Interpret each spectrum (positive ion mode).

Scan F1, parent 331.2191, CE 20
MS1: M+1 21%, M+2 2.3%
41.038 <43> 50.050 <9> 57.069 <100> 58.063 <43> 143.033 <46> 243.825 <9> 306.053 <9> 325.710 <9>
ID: Fragments with one fitting formula: 58.063 C3H8N+, 57.069 C4H9+, 41.038 C3H5+. Retention time: 976 s.

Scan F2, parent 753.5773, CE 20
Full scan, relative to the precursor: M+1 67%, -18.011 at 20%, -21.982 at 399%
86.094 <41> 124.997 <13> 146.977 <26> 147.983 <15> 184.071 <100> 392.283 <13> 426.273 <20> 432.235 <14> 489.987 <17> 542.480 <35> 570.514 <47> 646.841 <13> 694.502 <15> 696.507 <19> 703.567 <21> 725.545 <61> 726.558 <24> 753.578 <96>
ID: Tentative composition C41H83N2NaO6P+. Another ion of the same compound would help confirm this. Estimated probability 0.54. Retention time: 979 s.
Fragment ions: 86.094 C5H12N+; 124.997 C4HN2O3+; 426.273 C21H42NNaO4P+; 725.545 C39H79N2NaO6P+; 753.578 C41H83N2NaO6P+ (precursor)

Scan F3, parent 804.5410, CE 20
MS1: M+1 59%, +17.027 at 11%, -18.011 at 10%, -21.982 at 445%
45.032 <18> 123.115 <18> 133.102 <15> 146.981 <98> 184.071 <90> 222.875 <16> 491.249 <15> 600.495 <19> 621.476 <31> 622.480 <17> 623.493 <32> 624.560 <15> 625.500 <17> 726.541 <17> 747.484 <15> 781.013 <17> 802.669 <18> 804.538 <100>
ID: Fragments with one fitting formula: 45.032 C2H5O+. Retention time: 979 s.

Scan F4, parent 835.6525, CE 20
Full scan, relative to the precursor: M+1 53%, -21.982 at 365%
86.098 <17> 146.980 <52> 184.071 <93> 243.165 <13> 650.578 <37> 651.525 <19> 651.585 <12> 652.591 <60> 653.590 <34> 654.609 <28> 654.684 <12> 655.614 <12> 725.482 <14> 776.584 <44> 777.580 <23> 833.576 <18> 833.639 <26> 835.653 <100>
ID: Tentative composition C47H93N2NaO6P+. A better scan would help confirm this. Estimated probability 0.71. Retention time: 979 s.
Fragment ions: 86.098 C5H12N+; 243.165 C10H24N2NaO3+; 776.584 C44H84NNaO6P+; 777.580 C43H83N2NaO6P+; 835.653 C47H93N2NaO6P+ (precursor)

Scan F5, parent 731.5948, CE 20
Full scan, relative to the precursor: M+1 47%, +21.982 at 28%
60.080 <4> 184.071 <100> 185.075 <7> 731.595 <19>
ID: The ion is C41H84N2O6P+. Class: Sphingolipids. A better scan would help confirm this. Estimated probability 0.91. Retention time: 976 s.
Fragment ions: 184.071 C5H15NO4P+; 731.595 C41H84N2O6P+ (precursor)

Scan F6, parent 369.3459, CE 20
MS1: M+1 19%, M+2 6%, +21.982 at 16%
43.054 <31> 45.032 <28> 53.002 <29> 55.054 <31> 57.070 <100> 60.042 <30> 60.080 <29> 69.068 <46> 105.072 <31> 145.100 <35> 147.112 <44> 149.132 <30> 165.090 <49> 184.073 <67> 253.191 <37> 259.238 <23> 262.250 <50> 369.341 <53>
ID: Fragments with one fitting formula: 60.080 C3H10N+, 57.070 C4H9+, 55.054 C4H7+, 45.032 C2H5O+, 43.054 C3H7+. Retention time: 979 s.

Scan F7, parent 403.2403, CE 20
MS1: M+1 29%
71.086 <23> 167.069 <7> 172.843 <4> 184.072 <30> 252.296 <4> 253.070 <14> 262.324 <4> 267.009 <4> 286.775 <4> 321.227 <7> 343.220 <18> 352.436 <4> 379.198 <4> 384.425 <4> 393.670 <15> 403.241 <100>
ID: Precursor loses C2H4O2 to 343.220. Fragments with one fitting formula: 71.086 C5H11+. Retention time: 979 s.

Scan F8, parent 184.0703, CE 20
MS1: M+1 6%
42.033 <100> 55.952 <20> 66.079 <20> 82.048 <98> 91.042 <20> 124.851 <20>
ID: Tentative composition C5H15NO4P+. May be an in-source fragment. Some main peaks are unassigned, so the spectrum may be mixed. Retention time: 981 s.

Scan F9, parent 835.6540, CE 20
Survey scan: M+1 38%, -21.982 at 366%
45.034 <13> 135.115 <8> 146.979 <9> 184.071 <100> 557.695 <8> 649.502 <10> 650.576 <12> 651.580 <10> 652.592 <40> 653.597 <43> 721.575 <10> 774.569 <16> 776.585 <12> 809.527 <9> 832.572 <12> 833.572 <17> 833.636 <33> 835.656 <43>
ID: Tentative composition C47H93N2NaO6P+. A better scan would help confirm this. Estimated probability 0.71. Retention time: 980 s.
Fragment ions: 45.034 C2H5O+; 776.585 C44H84NNaO6P+; 835.656 C47H93N2NaO6P+ (precursor)

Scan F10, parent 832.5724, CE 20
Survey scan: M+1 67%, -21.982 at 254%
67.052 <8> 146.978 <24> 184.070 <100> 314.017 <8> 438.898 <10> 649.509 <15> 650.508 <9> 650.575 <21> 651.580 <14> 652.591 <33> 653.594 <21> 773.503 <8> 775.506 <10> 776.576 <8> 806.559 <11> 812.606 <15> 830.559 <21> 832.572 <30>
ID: Tentative composition C48H83NO8P+. Estimated probability 0.58. Retention time: 979 s.
Fragment ions: 67.052 C5H7+; 184.070 C5H15NO4P+; 773.503 C45H74O8P+; 806.559 C46H81NO8P+; 832.572 C48H83NO8P+ (precursor)

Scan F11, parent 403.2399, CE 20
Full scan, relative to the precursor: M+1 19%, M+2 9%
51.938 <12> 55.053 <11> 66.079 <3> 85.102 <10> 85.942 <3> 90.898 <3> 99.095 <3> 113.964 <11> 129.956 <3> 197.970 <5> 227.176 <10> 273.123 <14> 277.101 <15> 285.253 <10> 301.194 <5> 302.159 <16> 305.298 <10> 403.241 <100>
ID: Fragments with one fitting formula: 85.102 C6H13+, 55.053 C4H7+. Retention time: 977 s.

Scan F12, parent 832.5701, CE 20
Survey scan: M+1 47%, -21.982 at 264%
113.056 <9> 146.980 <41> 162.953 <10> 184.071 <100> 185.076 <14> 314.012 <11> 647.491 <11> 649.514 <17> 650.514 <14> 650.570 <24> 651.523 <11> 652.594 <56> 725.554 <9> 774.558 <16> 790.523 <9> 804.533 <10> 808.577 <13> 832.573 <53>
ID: Tentatively the lipid PC 40:7 (C48H82NO8P, [M+H]+). A better scan would help confirm this. Estimated probability 0.64. Retention time: 976 s.
Fragment ions: 184.071 C5H15NO4P+; 725.554 C46H78O4P+; 832.573 C48H83NO8P+ (precursor)

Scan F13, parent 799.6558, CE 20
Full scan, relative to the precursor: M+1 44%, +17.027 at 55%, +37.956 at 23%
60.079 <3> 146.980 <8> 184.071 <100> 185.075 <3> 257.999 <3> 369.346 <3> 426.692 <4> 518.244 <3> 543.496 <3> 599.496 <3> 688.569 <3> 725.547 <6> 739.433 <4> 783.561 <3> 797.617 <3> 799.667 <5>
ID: Probably SM 41:2;O2, C46H91N2O6P, as [M+H]+. A better scan would help confirm this. Estimated probability 0.81. Retention time: 977 s.
Fragment ions: 184.071 C5H15NO4P+; 799.667 C46H92N2O6P+ (precursor)

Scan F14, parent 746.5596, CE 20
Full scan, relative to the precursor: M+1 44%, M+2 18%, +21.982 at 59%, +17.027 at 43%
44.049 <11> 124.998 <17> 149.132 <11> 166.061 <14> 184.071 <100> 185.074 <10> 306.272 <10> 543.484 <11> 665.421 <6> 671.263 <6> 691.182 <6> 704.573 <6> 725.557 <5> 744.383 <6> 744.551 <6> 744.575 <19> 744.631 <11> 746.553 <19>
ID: Likely formula C41H80NO8P ([M+H]+, ion C41H81NO8P+). Class: Glycerophospholipids. Estimated probability 0.75. Retention time: 981 s.
Fragment ions: 44.049 C2H6N+; 124.998 C2H6O4P+; 149.132 C11H17+; 166.061 C5H13NO3P+; 184.071 C5H15NO4P+; 543.484 C33H68O3P+

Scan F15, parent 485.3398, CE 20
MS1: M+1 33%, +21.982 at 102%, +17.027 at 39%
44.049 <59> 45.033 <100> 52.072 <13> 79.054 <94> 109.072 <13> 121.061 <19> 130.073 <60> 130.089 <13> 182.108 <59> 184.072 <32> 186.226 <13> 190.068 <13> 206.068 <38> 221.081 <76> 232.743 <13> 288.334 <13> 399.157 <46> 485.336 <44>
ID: Fragments with one fitting formula: 45.033 C2H5O+, 44.049 C2H6N+. Retention time: 978 s.

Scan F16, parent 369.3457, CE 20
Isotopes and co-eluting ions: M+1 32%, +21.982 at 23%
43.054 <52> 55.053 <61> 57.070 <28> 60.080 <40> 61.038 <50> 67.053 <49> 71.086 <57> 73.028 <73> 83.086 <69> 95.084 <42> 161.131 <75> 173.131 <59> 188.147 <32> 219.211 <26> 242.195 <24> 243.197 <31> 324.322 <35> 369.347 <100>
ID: Tentative composition C27H45+. A better scan would help confirm this. Estimated probability 0.78. Retention time: 977 s.
Fragment ions: 43.054 C3H7+; 55.053 C4H7+; 57.070 C4H9+; 67.053 C5H7+; 71.086 C5H11+; 83.086 C6H11+; 95.084 C7H11+; 161.131 C12H17+; 173.131 C13H17+; 219.211 C16H27+; 369.347 C27H45+ (precursor)

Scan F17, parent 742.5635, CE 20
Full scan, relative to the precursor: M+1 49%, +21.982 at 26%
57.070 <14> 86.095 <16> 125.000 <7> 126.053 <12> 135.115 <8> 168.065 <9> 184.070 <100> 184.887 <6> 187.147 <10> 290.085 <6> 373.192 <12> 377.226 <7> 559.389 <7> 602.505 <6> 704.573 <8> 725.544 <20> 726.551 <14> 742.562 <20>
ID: Probably PC O-34:3, C42H80NO7P, as [M+H]+. A better scan would help confirm this. Estimated probability 0.70. Retention time: 981 s.
Fragment ions: 57.070 C4H9+; 86.095 C5H12N+; 125.000 C2H6O4P+; 126.053 C6H8NO2+; 135.115 C10H15+; 168.065 C8H10NO3+; 184.070 C5H15NO4P+; 187.147 C14H19+; 602.505 C38H68NO4+; 725.544 C42H78O7P+; 742.562 C42H81NO7P+ (precursor)

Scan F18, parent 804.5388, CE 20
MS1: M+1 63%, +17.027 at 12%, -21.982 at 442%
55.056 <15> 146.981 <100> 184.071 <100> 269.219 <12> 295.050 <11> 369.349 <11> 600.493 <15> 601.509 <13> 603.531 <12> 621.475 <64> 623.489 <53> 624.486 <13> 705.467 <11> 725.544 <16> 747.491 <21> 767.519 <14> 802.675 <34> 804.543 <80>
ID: Tentative composition C46H79NO8P+. A better scan would help confirm this. Estimated probability 0.66. Retention time: 978 s.
Fragment ions: 184.071 C5H15NO4P+; 369.349 C27H45+; 603.531 C39H71O4+; 705.467 C44H66O5P+; 747.491 C43H72O8P+; 804.543 C46H79NO8P+ (precursor)

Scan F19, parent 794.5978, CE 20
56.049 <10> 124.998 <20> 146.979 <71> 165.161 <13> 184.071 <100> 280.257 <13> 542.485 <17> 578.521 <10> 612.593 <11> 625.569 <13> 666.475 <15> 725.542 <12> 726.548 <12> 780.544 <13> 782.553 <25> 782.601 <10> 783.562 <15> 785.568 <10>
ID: Probably PC O-38:5, C46H84NO7P, as [M+H]+. Estimated probability 0.75. The spectrum may be mixed. Retention time: 976 s.
Fragment ions: 56.049 C3H6N+; 124.998 C2H6O4P+; 184.071 C5H15NO4P+; 612.593 C38H78NO4+; 666.475 C38H69NO6P+; 725.542 C42H78O7P+

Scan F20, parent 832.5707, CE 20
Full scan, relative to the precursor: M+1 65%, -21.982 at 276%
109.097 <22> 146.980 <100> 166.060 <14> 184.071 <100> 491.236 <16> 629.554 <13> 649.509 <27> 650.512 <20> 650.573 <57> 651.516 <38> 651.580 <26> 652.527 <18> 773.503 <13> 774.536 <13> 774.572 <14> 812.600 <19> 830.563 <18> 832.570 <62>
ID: Precursor loses C3H9N to 773.503. Retention time: 981 s.

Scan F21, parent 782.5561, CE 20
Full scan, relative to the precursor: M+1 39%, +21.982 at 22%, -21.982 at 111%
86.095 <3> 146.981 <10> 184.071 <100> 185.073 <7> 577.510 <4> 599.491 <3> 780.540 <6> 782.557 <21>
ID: Tentative composition C44H81NO8P+. Class: Glycerophospholipids. Estimated probability 0.70. Retention time: 980 s.
Fragment ions: 184.071 C5H15NO4P+; 782.557 C44H81NO8P+ (precursor)

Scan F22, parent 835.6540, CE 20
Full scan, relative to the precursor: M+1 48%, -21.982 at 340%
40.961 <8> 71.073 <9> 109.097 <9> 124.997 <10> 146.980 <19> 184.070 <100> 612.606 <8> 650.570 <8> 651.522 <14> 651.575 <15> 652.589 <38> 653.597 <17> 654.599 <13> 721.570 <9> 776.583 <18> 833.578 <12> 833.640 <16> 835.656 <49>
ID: Tentative composition C47H93N2NaO6P+. A better scan would help confirm this. Retention time: 980 s.

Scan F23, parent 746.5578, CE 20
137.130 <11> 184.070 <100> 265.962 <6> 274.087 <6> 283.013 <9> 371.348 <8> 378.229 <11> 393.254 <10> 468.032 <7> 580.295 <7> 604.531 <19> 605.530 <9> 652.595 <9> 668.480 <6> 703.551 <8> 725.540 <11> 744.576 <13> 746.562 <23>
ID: Tentative composition C41H81NO8P+. Estimated probability 0.58. The spectrum may be mixed. Retention time: 980 s.
Fragment ions: 137.130 C10H17+; 371.348 C23H47O3+; 746.562 C41H81NO8P+ (precursor)

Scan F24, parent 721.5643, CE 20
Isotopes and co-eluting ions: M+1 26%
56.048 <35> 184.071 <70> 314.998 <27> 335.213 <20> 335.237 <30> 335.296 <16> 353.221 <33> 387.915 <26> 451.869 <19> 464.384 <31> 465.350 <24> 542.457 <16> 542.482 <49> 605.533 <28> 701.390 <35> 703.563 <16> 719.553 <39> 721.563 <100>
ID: Fragments with one fitting formula: 56.048 C3H6N+. Retention time: 979 s.

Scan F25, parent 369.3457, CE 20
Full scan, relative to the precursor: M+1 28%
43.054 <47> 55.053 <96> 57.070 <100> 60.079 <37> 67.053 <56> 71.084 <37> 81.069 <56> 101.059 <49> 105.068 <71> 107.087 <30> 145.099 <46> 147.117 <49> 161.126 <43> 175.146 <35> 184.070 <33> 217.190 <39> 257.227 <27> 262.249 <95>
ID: Tentative formulas, best first: C22H45N2O2+, score 0.54. The first would be C22H44N2O2 as [M+H]+. If C22H45N2O2+: fragment formulas: 217.190 C11H25N2O2+, 175.146 C13H19+, 161.126 C7H17N2O2+, 147.117 C11H15+, 105.068 C8H9+, 101.059 C5H9O2+, 81.069 C6H9+, 71.084 C5H11+, 67.053 C5H7+, 60.079 C3H10N+, 57.070 C4H9+, 55.053 C4H7+, 43.054 C3H7+. Retention time: 978 s.

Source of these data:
Sample origin: Homo sapiens
Acquired on: Bruker TIMS tof MS
Preparation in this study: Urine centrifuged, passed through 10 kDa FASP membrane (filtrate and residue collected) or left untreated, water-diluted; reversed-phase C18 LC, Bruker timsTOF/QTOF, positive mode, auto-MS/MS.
This injection: extract: FASP filtrate; material: urine; sample source: Urine; chromatography: Reversed phase; Bruker Intensity Solo 1.8 C18-2 (2.1 × 100 mm 1.8 μm 90 Å)
Dataset: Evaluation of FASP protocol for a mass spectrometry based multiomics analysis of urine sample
